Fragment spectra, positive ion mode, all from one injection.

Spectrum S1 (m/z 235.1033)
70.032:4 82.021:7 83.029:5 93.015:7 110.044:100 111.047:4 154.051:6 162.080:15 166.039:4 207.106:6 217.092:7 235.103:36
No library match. Ranked ion formulas (unconfirmed): C7H15N4O5+ (7% of fragment height). tR 19 s.

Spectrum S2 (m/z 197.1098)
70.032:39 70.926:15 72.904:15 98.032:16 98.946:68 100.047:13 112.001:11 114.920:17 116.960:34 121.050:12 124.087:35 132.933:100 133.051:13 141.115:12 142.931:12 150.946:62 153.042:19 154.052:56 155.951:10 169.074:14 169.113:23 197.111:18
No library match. No formula scored well. tR 31 s.

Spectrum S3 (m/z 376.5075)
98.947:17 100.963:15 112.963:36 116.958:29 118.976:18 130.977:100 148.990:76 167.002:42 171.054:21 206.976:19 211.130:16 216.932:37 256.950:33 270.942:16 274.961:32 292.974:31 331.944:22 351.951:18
Reads as inorganic or metal-containing ion. Confidence 0.80. tR 38 s.

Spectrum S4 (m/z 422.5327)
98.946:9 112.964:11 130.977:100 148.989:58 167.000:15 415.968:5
Reads as inorganic or metal-containing ion. Confidence 0.80. tR 43 s.

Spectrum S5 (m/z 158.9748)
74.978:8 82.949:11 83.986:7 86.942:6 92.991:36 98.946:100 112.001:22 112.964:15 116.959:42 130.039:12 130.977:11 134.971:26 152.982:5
Reads as inorganic or metal-containing ion. Confidence 0.80. tR 47 s.

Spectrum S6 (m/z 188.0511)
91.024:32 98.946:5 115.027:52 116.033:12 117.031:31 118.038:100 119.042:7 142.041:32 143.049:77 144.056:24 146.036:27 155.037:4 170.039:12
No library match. No formula scored well. tR 48 s.

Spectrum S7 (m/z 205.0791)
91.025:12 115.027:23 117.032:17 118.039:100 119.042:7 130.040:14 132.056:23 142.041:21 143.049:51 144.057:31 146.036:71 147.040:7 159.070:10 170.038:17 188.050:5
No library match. No formula scored well. tR 48 s.

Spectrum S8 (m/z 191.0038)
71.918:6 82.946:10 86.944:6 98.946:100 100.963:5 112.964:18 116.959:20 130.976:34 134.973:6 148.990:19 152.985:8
Reads as inorganic or metal-containing ion. Confidence 0.80. tR 61 s.

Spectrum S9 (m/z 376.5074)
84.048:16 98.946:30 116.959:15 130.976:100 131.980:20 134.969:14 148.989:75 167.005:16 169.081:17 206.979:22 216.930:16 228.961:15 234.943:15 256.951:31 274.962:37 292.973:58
Reads as inorganic or metal-containing ion. Confidence 0.80. tR 73 s.

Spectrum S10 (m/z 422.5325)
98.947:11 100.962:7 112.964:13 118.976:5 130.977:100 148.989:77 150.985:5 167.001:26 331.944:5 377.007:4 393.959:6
Reads as inorganic or metal-containing ion. Confidence 0.80. tR 79 s.

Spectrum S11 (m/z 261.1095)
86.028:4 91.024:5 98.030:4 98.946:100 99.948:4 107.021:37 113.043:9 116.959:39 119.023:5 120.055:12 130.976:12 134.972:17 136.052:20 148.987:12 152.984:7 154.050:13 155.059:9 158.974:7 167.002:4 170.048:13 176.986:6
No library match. No formula scored well. tR 95 s.

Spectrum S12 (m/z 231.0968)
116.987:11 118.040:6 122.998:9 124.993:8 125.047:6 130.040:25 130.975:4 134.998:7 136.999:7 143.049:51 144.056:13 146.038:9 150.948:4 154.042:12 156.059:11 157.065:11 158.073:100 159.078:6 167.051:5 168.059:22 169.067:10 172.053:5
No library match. No formula scored well. tR 103 s.

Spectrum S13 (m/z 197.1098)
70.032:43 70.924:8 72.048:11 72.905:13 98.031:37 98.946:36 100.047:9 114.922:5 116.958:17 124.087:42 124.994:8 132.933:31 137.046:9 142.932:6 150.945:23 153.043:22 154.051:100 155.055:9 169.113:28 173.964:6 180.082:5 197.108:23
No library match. No formula scored well. tR 105 s.

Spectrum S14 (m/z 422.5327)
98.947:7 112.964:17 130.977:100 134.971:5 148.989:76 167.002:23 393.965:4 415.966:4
Reads as inorganic or metal-containing ion. Confidence 0.80. tR 112 s.

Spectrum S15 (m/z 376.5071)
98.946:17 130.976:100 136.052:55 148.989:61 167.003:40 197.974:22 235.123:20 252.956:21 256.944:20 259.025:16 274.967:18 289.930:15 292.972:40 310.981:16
Reads as inorganic or metal-containing ion. This scan alone may not settle the call. Confidence 0.78. tR 112 s.

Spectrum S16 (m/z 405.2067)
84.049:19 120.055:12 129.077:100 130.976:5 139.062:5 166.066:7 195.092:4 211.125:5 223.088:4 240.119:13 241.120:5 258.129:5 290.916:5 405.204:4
Probably not a sample metabolite as such: magnesium adduct ion, MgC14H34N2O8Na+. Confidence 0.58. tR 133 s.

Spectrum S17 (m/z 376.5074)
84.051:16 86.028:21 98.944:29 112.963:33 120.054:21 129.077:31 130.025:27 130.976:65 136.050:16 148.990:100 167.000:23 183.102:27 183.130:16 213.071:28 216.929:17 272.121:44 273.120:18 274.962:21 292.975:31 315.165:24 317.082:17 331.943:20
Reads as inorganic or metal-containing ion. This scan alone may not settle the call. Confidence 0.78. tR 146 s.

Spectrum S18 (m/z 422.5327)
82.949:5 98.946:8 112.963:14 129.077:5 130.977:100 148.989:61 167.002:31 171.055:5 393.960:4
Reads as inorganic or metal-containing ion. Confidence 0.80. tR 150 s.

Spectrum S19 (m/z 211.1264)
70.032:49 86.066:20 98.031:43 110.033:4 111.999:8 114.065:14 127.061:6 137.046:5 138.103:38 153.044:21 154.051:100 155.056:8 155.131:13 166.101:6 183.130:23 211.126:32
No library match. No formula scored well. tR 159 s.

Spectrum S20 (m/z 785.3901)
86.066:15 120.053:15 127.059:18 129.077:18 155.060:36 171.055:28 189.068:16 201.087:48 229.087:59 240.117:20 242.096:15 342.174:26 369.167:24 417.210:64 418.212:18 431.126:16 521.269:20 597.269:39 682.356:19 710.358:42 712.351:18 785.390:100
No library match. No formula scored well. Losses from the precursor: C2H5NO2 to 710.358. tR 163 s.

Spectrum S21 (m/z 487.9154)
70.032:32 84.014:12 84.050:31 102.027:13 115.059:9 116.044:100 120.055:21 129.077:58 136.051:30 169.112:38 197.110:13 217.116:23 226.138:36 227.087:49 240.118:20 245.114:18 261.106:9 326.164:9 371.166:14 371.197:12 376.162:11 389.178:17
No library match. No formula scored well. tR 178 s.

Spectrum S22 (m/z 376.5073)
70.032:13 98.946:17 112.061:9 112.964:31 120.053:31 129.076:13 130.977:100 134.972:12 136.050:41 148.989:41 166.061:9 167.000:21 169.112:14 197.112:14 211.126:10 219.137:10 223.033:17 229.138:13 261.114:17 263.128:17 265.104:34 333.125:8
Reads as inorganic or metal-containing ion. This scan alone may not settle the call. Confidence 0.78. tR 185 s.

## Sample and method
Species named by the depositors: Skin microbe isolates
Instrument: impact HD
Sample: extract: SPE HLB, 100% MeOH elution; setting: human skin isolate; material: culture extract of skin isolate; medium: TSB
Title: Human Skin Microbiome Isolates
Keywords: Microorganisms, Human skin, Skin isolates, Skin microbiome
